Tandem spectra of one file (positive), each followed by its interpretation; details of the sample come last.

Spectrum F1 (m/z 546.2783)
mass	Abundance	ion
300.155	1000	C13H22N3O5+
86.090	812
247.129	477	C10H19N2O5+
187.069	420	C5H9N5O3+•
244.130	413
373.173	386
399.224	385	C18H31N4O6+
543.280	275
301.160	251
159.072	239
371.228	214
141.060	189
360.217	172	C21H30NO4+
374.175	170
213.159	169	C11H21N2O2+
102.050	164
544.284	158
546.276	154	C23H40N5O10+ (precursor)
Annotation: C23H40N5O10+; most likely C23H39N5O10 as [M+H]+. No structure assigned. A better scan would help confirm this. Confidence 0.93. Elutes at 2.1 min.

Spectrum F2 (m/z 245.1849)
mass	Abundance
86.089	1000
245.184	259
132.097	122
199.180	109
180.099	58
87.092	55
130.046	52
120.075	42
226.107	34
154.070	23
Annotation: Tentative composition C12H25N2O3+. A better scan would help confirm this. Much of the strong signal is not assigned to this ion. Elutes at 2.0 min.

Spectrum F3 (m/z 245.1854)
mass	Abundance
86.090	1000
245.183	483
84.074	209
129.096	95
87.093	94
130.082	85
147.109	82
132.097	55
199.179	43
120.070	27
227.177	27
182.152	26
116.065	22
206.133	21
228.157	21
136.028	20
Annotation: Ion formula C12H25N2O3+; adduct and structure open. A better scan would help confirm this. Much of the strong signal is not assigned to this ion. Elutes at 1.6 min.

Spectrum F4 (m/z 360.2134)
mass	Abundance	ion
86.089	1000
199.179	579	C11H23N2O+
227.174	354	C12H23N2O2+
247.130	335	C10H19N2O5+
116.067	84
228.178	82
87.095	69
133.057	65
129.099	59
360.214	57	C16H30N3O6+ (precursor)
110.065	56
102.049	55
200.179	48
209.088	48
248.133	37
114.086	36
150.057	34
84.036	33
Annotation: C16H30N3O6+; most likely C16H29N3O6 as [M+H]+. No structure assigned. Confidence 0.91. Elutes at 1.4 min.

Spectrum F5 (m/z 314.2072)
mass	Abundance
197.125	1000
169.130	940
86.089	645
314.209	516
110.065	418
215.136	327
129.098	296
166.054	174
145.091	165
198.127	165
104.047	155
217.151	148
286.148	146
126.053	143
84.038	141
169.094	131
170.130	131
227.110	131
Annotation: Tentative composition C15H28N3O4+. A better scan would help confirm this. Much of the strong signal is not assigned to this ion. Elutes at 1.4 min.

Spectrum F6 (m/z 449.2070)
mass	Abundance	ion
104.046	1000
247.110	867	C10H19N2O3S+
316.131	752	C13H22N3O4S+
116.065	668
185.090	612
203.099	539
130.081	360
175.105	231
86.089	210
334.140	197
157.094	181
211.143	155	C11H19N2O2+
183.147	151
173.089	134
248.111	133
449.213	117
110.065	116
136.071	102	C3H10N3O3+
Annotation: [M+H]+ of C18H32N4O7S; a weak lead is CSCCC(NC(=O)C(NC(=O)C(N)C(C)O)C(C)O)C(=O)N1CCCC1C(=O)O or something close to it. Class: Carboxylic acids and derivatives. Confidence 0.56. Elutes at 2.0 min.
Structure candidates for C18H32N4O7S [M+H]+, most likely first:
- CSCCC(NC(=O)C(NC(=O)C(N)C(C)O)C(C)O)C(=O)N1CCCC1C(=O)O 0.56
- none of these 0.44

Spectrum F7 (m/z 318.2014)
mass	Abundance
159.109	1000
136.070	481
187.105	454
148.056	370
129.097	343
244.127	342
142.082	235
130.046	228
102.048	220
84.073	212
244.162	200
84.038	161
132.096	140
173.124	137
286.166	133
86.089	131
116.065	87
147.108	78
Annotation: Ion formula C14H28N3O5+; adduct and structure open. A better scan would help confirm this. Much of the strong signal is not assigned to this ion. Elutes at 2.0 min.

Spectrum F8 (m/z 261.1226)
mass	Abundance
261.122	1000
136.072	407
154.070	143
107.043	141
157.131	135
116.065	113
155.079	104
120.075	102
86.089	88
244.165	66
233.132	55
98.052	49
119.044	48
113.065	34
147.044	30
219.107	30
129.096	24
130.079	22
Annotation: Tentative composition C14H17N2O3+. A better scan would help confirm this. Much of the strong signal is not assigned to this ion. Elutes at 1.8 min.

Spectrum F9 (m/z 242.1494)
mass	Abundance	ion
197.126	1000	C10H17N2O2+
225.122	961	C11H17N2O3+
86.090	515
84.037	395
226.125	163
129.062	145
198.132	106
147.071	78
242.151	70	C11H20N3O3+ (precursor)
116.066	30
130.046	30
215.138	25
87.092	24
129.100	20
Annotation: [M+H]+ of C11H19N3O3; a weak lead is CC(C)CC1NC(=O)C(CCC(N)=O)NC1=O or something close to it. Class: Carboxylic acids and derivatives. A better scan would help confirm this. Confidence 0.61. Elutes at 1.3 min.
Structure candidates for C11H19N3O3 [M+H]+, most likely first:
- CC(C)CC1NC(=O)C(CCC(N)=O)NC1=O 0.61
- none of these 0.39

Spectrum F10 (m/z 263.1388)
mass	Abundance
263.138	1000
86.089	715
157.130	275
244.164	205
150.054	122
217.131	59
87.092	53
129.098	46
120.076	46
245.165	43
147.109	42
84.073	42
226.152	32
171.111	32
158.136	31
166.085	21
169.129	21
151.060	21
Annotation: Tentative composition C14H19N2O3+. A better scan would help confirm this. Much of the strong signal is not assigned to this ion. Elutes at 1.3 min.

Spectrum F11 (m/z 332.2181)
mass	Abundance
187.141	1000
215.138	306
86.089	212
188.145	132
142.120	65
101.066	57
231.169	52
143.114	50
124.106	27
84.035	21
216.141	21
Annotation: C15H30N3O5+; most likely C15H29N3O5 as [M+H]+. No structure assigned. Elutes at 1.8 min.

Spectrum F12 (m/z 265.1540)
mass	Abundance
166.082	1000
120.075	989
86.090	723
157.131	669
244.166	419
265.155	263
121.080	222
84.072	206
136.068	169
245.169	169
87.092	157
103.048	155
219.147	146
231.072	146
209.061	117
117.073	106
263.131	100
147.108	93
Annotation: Tentative composition C14H21N2O3+. A better scan would help confirm this. Much of the strong signal is not assigned to this ion. Elutes at 1.9 min.

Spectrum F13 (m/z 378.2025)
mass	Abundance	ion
116.065	1000
136.071	992	C3H10N3O3+
235.143	975	C13H19N2O2+
263.138	486	C14H19N2O3+
279.132	229	C14H19N2O4+
236.147	156
117.069	78
137.074	77
264.139	68
119.043	60
86.089	48
197.127	33
280.135	28
91.048	22
Annotation: C19H28N3O5+; most likely C19H27N3O5 as [M+H]+. No structure assigned. Class: Carboxylic acids and derivatives. Confidence 0.99. Elutes at 1.7 min.
Structure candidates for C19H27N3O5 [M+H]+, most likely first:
- Tyr-Val-Pro, CC(C)C(NC(=O)C(N)Cc1ccc(O)cc1)C(=O)N1CCCC1C(=O)O 0.15
- Val-Tyr-Pro, CC(C)C(N)C(=O)NC(Cc1ccc(O)cc1)C(=O)N1CCCC1C(=O)O 0.07
- none of these 0.78

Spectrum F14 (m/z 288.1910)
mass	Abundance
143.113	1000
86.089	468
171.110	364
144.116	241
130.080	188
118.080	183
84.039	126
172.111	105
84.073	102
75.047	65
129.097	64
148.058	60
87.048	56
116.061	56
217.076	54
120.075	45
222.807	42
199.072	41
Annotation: C13H26N3O4+; most likely C13H25N3O4 as [M+H]+. No structure assigned. Much of the strong signal is not assigned to this ion. Elutes at 1.8 min.

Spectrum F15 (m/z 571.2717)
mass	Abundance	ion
187.105	1000
367.161	185
286.103	115	C11H16N3O6+
185.055	113	C7H9N2O4+
268.092	110	C11H14N3O5+
385.173	78
188.108	66
568.268	63
143.040	52
368.169	46	C18H26NO7+
258.109	38
331.157	37
126.050	36
286.176	34
227.100	31
386.180	31
569.278	29
357.174	28
Annotation: C24H39N6O10+; most likely C24H38N6O10 as [M+H]+. No structure assigned. Confidence 0.80. Elutes at 1.9 min.

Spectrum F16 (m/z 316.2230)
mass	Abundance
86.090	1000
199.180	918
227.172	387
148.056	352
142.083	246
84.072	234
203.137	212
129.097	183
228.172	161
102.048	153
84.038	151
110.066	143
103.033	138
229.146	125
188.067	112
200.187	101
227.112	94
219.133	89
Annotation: Ion formula C15H30N3O4+; adduct and structure open. A better scan would help confirm this. Much of the strong signal is not assigned to this ion. Elutes at 1.5 min.

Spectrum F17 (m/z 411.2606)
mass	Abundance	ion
213.121	1000	C10H17N2O3+
116.064	107
214.126	104
171.146	78
199.143	51	C10H19N2O2+
110.064	23
215.128	22
213.080	21
Annotation: C20H35N4O5+; most likely C20H34N4O5 as [M+H]+. No structure assigned. A better scan would help confirm this. Confidence 0.89. Elutes at 1.8 min.
Structure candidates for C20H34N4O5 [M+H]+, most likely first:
- CC(C)C(N)C(=O)NC(C(=O)N1CCCC1C(=O)N1CCCC1C(=O)O)C(C)C 0.39
- CC(C)C(N)C(=O)N1CCCC1C(=O)OC(=O)C1CCCN1C(=O)C(N)C(C)C 0.03
- none of these 0.58

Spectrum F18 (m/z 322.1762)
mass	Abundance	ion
120.076	1000	C3H10N3O2+
223.105	554
219.147	449	C13H19N2O+
247.144	183	C14H19N2O2+
86.090	121
220.149	80
224.110	66
272.163	60
121.078	53
129.099	39
322.176	33	C16H24N3O4+ (precursor)
102.048	31
255.111	31
248.148	24
110.065	23
159.072	22
Annotation: C16H24N3O4+; most likely C16H23N3O4 as [M+H]+. No structure assigned. A better scan would help confirm this. Confidence 0.88. Elutes at 1.4 min.
Structure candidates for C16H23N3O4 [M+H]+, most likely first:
- Phe-Val-Gly, CC(C)C(NC(=O)C(N)Cc1ccccc1)C(=O)NCC(=O)O 0.30
- Val-Phe-Gly, CC(C)C(N)C(=O)NC(Cc1ccccc1)C(=O)NCC(=O)O 0.06
- Phe-Gly-Val, CC(C)C(NC(=O)CNC(=O)C(N)Cc1ccccc1)C(=O)O 0.03
- none of these 0.61

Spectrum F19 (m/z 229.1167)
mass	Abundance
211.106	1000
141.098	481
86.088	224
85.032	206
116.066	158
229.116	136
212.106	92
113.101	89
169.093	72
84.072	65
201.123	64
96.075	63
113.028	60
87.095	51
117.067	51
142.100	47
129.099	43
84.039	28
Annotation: Tentative composition C10H17N2O4+. A better scan would help confirm this. Elutes at 1.4 min.

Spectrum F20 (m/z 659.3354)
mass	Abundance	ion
659.337	1000	C27H47N8O11+ (precursor)
390.161	115	C14H24N5O8+
642.308	97	C27H44N7O11+
512.282	96
132.072	94
86.090	78
129.097	77
258.107	75
314.100	70
259.093	60
384.222	60
171.108	54
226.084	48
355.125	43
243.105	42
276.118	42
167.041	37
244.094	37
Annotation: C27H47N8O11+; most likely C27H46N8O11 as [M+H]+. No structure assigned. Class: Polypeptides. A better scan would help confirm this. Confidence 0.91. Elutes at 1.9 min.

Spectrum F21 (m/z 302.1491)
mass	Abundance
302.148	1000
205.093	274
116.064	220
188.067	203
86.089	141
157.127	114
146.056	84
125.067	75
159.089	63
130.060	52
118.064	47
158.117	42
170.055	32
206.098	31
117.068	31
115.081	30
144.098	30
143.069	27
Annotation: Ion formula C16H20N3O3+; adduct and structure open. A better scan would help confirm this. Elutes at 1.9 min.

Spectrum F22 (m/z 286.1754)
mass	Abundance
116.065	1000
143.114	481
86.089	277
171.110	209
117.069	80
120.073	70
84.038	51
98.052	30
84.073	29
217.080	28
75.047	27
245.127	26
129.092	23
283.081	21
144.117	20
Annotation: C13H24N3O4+; most likely C13H23N3O4 as [M+H]+. No structure assigned. Much of the strong signal is not assigned to this ion. Elutes at 2.0 min.

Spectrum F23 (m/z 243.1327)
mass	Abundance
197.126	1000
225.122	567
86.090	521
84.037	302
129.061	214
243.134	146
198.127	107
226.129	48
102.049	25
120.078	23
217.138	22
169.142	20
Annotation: Ion formula C11H19N2O4+; adduct and structure open. A better scan would help confirm this. Elutes at 2.1 min.

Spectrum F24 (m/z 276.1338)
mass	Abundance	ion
259.106	1000	C14H15N2O3+
120.076	721	C3H10N3O2+
231.111	461	C13H15N2O2+
260.111	177
232.112	81
84.037	77
186.092	74	C12H12NO+
121.079	72
276.133	41	C14H18N3O3+ (precursor)
86.090	37
118.061	28
110.065	25
129.098	25
Annotation: Tentative composition C14H18N3O3+. Confidence 0.54. Elutes at 1.5 min.
Structure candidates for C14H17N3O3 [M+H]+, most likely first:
- Cyclo(S-Phe-S-Gln), NC(=O)CCC1NC(=O)C(Cc2ccccc2)NC1=O 0.45
- none of these 0.55

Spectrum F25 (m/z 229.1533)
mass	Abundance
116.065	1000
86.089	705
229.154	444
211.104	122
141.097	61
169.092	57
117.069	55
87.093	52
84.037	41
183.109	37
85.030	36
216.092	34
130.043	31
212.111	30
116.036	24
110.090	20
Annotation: Ion formula C11H21N2O3+; adduct and structure open. A better scan would help confirm this. Much of the strong signal is not assigned to this ion. Elutes at 1.3 min.

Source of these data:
Study organism: Homo sapiens
Mass spectrometer: maXis
Preparation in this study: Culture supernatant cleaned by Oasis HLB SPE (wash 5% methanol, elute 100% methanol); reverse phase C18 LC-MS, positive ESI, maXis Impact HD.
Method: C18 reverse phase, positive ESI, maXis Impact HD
Extract: SPE, 100% methanol elution
Setting: aerobic
Medium: tryptic soy broth
Material: culture supernatant
Project: HMP cultures full set
MassIVE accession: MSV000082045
